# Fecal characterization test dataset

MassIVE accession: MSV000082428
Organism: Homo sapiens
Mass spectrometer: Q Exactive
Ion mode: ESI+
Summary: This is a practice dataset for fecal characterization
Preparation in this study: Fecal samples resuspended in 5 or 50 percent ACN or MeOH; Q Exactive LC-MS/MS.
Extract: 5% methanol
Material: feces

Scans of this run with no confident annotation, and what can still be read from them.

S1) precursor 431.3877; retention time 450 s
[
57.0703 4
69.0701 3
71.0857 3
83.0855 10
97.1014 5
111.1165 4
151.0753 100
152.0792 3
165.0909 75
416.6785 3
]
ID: Tentative composition C29H51O2+. This spectrum alone may not be enough to confirm it. (p = 0.65).
Fragment ions: 57.0703: C4H9+; 83.0855: C6H11+; 97.1014: C7H13+; 151.0753: C9H11O2+; 165.0909: C10H13O2+

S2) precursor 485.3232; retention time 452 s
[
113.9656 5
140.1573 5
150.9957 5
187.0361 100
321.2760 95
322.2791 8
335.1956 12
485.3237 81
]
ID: Tentative composition C28H46NaO5+. (p = 0.63).
Fragment ions: 187.0361: C9H8NaO3+; 321.2760: C19H38NaO2+; 485.3237: C28H46NaO5+ (precursor)

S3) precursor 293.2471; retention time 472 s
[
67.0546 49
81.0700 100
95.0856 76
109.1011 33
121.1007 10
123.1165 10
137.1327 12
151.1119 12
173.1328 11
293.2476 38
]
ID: Probably FA 18:3 methyl ester, C19H32O2, as [M+H]+. (p = 0.71).
Fragment ions: 67.0546: C5H7+; 81.0700: C6H9+; 95.0856: C7H11+; 109.1011: C8H13+; 121.1007: C9H13+; 123.1165: C9H15+; 137.1327: C10H17+; 151.1119: C10H15O+; 293.2476: C19H33O2+ (precursor)

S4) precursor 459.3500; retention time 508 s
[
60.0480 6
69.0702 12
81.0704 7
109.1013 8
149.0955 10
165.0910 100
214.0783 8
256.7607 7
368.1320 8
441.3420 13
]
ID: Formula candidates: C26H51O4S+, score 0.52. The first would be C26H50O4S as [M+H]+. If C26H51O4S+: main product ions: 165.0910 C10H13O2+, 149.0955 C10H13O+, 109.1013 C8H13+, 81.0704 C6H9+, 69.0702 C5H9+.

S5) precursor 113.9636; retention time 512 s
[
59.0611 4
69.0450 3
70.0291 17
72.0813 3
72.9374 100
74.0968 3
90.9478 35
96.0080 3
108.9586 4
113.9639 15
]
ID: Reads as iron adduct ion (FeC2H4NO+). (p = 0.97)

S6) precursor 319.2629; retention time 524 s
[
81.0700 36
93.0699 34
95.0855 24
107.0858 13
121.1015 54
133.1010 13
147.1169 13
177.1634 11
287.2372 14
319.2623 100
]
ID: A weak lead: FA 20:3;O methyl ester, C21H36O3, [M+H-H2O]+. (p = 0.72).
Fragment ions: 81.0700: C6H9+; 93.0699: C7H9+; 95.0855: C7H11+; 107.0858: C8H11+; 121.1015: C9H13+; 133.1010: C10H13+; 147.1169: C11H15+; 177.1634: C13H21+; 287.2372: C20H31O+ (CH4O lost); 319.2623: C21H35O2+ (precursor)

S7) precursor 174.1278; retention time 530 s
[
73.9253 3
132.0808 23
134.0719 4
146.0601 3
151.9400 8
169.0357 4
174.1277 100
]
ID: Ion C12H16N+, likely [M+H]+ of C12H15N; structure open.

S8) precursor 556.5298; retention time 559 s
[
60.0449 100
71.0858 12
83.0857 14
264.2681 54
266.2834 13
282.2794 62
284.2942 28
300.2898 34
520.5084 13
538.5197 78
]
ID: A weak lead: Cer 34:0;O3, C34H69NO4, [M+H]+. (p = 0.69).
Fragment ions: 60.0449: C2H6NO+; 71.0858: C5H11+; 83.0857: C6H11+; 264.2681: C18H34N+; 266.2834: C18H36N+; 282.2794: C18H36NO+; 284.2942: C18H38NO+; 300.2898: C18H38NO2+; 520.5084: C34H66NO2+ (2 H2O lost); 538.5197: C34H68NO3+ (H2O lost)

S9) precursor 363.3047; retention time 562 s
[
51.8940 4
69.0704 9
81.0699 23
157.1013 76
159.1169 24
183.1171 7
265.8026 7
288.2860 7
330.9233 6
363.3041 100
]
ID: Formula candidates: C27H39+, score 0.88. If C27H39+: peaks explained: 183.1171 C14H15+, 159.1169 C12H15+, 157.1013 C12H13+, 81.0699 C6H9+, 69.0704 C5H9+.

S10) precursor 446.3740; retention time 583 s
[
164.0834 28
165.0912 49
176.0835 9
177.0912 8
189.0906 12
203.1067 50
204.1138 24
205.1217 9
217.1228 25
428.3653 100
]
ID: By mass alone: 165.0912 C10H13O2+.

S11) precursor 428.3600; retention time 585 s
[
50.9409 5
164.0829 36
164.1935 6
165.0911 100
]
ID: Tentative composition C29H47O2+. The selected precursor is its M+1 isotope peak. (p = 0.75)

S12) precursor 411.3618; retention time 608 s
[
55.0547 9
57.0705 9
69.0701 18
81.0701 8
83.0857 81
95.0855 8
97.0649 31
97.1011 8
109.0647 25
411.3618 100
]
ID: [M+H]+ of C29H46O; best candidate, uncertain: Stigmasta-4,22-dien-3-one, CCC(C=CC(C)C1CCC2C3CCC4=CC(=O)CCC4(C)C3CCC12C)C(C)C. Class: Steroids and steroid derivatives. (p = 0.57).
Possible structures for C29H46O [M+H]+ (probability): 0.57 Stigmasta-4,22-dien-3-one, CCC(C=CC(C)C1CCC2C3CCC4=CC(=O)CCC4(C)C3CCC12C)C(C)C; 0.43 other
Fragment ions: 55.0547: C4H7+; 57.0705: C4H9+; 69.0701: C5H9+; 81.0701: C6H9+; 83.0857: C6H11+; 95.0855: C7H11+; 97.0649: C6H9O+; 97.1011: C7H13+; 109.0647: C7H9O+; 411.3618: C29H47O+ (precursor)

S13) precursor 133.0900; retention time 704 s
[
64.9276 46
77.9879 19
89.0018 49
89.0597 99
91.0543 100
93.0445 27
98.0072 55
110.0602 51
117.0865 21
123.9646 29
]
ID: By mass alone: 91.0543 C7H7+.

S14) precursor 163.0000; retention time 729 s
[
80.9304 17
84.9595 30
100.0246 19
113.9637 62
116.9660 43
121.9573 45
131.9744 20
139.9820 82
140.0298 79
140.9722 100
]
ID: Reads as inorganic or metal-containing ion. (p = 0.80)
